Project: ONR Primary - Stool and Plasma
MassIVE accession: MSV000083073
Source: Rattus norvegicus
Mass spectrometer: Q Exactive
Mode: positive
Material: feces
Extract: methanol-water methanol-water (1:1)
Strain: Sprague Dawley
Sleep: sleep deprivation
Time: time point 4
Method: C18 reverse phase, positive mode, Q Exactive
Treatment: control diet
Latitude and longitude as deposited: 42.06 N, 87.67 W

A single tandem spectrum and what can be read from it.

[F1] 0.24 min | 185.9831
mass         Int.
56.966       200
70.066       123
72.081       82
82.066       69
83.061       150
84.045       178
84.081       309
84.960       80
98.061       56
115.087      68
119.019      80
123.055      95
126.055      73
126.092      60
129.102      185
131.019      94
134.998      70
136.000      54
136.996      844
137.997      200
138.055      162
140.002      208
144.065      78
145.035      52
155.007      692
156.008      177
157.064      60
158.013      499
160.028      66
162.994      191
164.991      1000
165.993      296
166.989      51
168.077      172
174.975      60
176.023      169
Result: Unknown.
